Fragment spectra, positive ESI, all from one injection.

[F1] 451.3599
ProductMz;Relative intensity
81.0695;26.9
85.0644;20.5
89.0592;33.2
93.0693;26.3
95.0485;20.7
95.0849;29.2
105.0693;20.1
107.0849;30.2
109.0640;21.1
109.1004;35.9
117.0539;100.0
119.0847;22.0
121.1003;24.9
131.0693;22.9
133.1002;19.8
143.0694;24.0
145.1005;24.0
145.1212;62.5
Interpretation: Candidate ion formulas, none certain: C24H51O7+, score 0.85. If right, neutral C24H50O7, [M+H]+. If C24H51O7+: main product ions: 145.1212 C8H17O2+, 145.1005 C11H13+, 143.0694 C7H11O3+, 133.1002 C10H13+, 131.0693 C6H11O3+, 121.1003 C9H13+, 119.0847 C9H11+, 117.0539 C5H9O3+, 109.1004 C8H13+, 109.0640 C7H9O+, 107.0849 C8H11+, 105.0693 C8H9+, 95.0849 C7H11+, 95.0485 C6H7O+, 93.0693 C7H9+, 85.0644 C5H9O+, 81.0695 C6H9+. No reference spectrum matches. Elutes at 7.9 min.

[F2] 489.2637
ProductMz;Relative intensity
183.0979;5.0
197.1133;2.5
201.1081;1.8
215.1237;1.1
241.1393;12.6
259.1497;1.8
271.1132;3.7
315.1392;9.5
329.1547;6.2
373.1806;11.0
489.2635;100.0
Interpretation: Ion C22H42NaO10+, likely [M+Na]+ of C22H42O10; structure open. Estimated probability 0.87. Elutes at 8.0 min.
Peak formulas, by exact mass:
- 183.0979 C8H16NaO3+
- 197.1133 C9H18NaO3+
- 201.1081 C8H18NaO4+
- 215.1237 C9H20NaO4+
- 241.1393 C11H22NaO4+
- 259.1497 C11H24NaO5+
- 271.1132 C11H20NaO6+
- 315.1392 C13H24NaO7+ (C9H18O3 lost)
- 329.1547 C14H26NaO7+ (C8H16O3 lost)
- 373.1806 C16H30NaO8+ (C6H12O2 lost)
- 489.2635 C22H42NaO10+ (precursor)

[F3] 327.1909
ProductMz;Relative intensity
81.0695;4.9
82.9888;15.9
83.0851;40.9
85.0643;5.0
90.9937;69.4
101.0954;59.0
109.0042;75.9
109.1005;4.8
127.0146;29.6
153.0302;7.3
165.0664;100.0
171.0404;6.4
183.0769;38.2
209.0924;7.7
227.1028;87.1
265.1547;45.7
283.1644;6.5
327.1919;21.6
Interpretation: Small ions: 101.0954 C6H13O+, 83.0851 C6H11+. Candidate ion formulas, none certain: C14H32O6P+, score 0.33; C19H28NaO3+, score 0.10. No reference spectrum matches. Elutes at 8.0 min.

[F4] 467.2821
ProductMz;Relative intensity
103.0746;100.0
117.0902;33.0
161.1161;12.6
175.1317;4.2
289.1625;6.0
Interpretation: Ion C22H43O10+, likely [M+H]+ of C22H42O10; structure open. Estimated probability 0.73. Elutes at 8.0 min.
Peak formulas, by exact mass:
- 103.0746 C5H11O2+
- 117.0902 C6H13O2+
- 161.1161 C8H17O3+
- 175.1317 C9H19O3+
- 289.1625 C14H25O6+ (C8H18O4 lost)

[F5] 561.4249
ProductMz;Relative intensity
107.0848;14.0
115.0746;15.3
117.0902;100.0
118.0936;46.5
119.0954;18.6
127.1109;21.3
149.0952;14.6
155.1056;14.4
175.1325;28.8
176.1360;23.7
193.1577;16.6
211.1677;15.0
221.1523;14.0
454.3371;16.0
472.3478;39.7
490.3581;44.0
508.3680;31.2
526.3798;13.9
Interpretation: Small ions: 155.1056 C9H15O2+, 149.0952 C10H13O+, 127.1109 C8H15O+, 117.0902 C6H13O2+, 115.0746 C6H11O2+, 107.0848 C8H11+. No formula scored well. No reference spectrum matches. Elutes at 8.1 min.

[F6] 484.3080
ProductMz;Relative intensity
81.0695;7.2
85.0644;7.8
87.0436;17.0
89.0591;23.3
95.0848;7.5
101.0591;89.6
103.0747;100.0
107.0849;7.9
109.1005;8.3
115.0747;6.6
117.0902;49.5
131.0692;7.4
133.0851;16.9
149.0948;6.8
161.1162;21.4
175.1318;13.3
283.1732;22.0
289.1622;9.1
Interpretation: Ion formula probably C22H46NO10+. Estimated probability 0.63. Elutes at 8.2 min.
Peak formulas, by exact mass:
- 81.0695 C6H9+
- 85.0644 C5H9O+
- 87.0436 C4H7O2+
- 89.0591 C4H9O2+
- 95.0848 C7H11+
- 101.0591 C5H9O2+
- 103.0747 C5H11O2+
- 107.0849 C8H11+
- 109.1005 C8H13+
- 115.0747 C6H11O2+
- 117.0902 C6H13O2+
- 131.0692 C6H11O3+
- 133.0851 C6H13O3+
- 149.0948 C10H13O+
- 161.1162 C8H17O3+
- 175.1318 C9H19O3+
- 283.1732 C12H27O7+

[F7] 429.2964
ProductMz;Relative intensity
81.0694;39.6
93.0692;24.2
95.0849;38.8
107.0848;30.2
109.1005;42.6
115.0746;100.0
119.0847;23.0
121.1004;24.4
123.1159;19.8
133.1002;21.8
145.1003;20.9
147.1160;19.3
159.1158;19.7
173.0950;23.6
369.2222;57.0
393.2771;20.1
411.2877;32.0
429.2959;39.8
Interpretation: Small ions: 159.1158 C12H15+, 147.1160 C11H15+, 145.1003 C11H13+, 133.1002 C10H13+, 123.1159 C9H15+, 121.1004 C9H13+, 119.0847 C9H11+, 115.0746 C6H11O2+, 109.1005 C8H13+, 107.0848 C8H11+, 95.0849 C7H11+, 93.0692 C7H9+, 81.0694 C6H9+. No formula scored well. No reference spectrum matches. Elutes at 8.2 min.

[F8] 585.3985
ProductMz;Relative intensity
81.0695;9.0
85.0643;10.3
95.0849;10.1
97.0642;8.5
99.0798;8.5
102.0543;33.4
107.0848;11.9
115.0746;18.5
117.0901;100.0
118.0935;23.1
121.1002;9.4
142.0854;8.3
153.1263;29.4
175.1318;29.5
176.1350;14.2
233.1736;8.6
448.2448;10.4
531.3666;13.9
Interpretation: Precursor loses 3 H2O to 531.3666. Candidate ion formulas, none certain: C31H58N2O6P+, score 0.68. If C31H58N2O6P+: fragments: 531.3666 C31H52N2O3P+, 175.1318 C9H19O3+, 153.1263 C10H17O+, 142.0854 C7H12NO2+, 121.1002 C9H13+, 117.0901 C6H13O2+, 115.0746 C6H11O2+, 107.0848 C8H11+, 102.0543 C4H8NO2+, 99.0798 C6H11O+, 97.0642 C6H9O+, 95.0849 C7H11+, 85.0643 C5H9O+, 81.0695 C6H9+. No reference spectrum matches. Elutes at 8.2 min.

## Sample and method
Source given for the study: environmental samples
MS platform: Q Exactive
Preparation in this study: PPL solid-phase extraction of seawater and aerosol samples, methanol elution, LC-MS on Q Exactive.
Time: bloom 2B
Extract: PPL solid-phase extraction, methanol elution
Dataset: IIN - MART2018 Sea Spray Aerosol
